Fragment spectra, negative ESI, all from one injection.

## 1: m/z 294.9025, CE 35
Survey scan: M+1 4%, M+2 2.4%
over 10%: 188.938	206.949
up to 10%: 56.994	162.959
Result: Likely inorganic or metal-containing ion. Observed at 1543 s.

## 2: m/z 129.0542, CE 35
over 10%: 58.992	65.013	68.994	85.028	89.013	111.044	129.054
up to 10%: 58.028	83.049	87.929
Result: Best ion formula, uncertain: C6H9O3-. Some main peaks are unassigned, so the spectrum may be mixed. The spectrum may be mixed. Observed at 1351 s.

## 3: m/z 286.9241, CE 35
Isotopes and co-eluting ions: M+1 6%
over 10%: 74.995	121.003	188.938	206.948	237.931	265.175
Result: Likely inorganic or metal-containing ion. Observed at 1467 s.

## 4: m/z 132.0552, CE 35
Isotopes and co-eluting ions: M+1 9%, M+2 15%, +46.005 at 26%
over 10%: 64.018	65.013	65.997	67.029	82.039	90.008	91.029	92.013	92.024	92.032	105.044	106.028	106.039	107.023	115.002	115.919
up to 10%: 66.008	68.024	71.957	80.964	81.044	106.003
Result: Neutral losses: HCN to 105.044, C3H6 to 90.008. Observed at 1335 s.

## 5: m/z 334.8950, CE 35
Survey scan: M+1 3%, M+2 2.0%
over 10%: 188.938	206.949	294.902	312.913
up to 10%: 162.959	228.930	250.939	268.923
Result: Likely inorganic or metal-containing ion. Observed at 1590 s.

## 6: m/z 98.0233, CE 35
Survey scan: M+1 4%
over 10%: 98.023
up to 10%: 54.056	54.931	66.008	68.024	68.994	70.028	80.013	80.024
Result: Neutral losses: H2O to 80.013, CO to 70.028. Observed at 1375 s.

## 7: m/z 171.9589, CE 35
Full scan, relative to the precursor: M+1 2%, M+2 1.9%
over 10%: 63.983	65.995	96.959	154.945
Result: Likely inorganic or metal-containing ion. Observed at 1660 s.

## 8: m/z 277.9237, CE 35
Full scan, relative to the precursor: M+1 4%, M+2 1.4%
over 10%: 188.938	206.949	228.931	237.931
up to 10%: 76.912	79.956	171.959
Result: Likely inorganic or metal-containing ion. Observed at 1478 s.

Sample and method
Sample origin: Mus musculus
Instrument: Thermo Q Exactive Orbitrap
Genotype: Akita (diabetic dam)
Method: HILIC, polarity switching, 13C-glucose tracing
Material: placenta
Run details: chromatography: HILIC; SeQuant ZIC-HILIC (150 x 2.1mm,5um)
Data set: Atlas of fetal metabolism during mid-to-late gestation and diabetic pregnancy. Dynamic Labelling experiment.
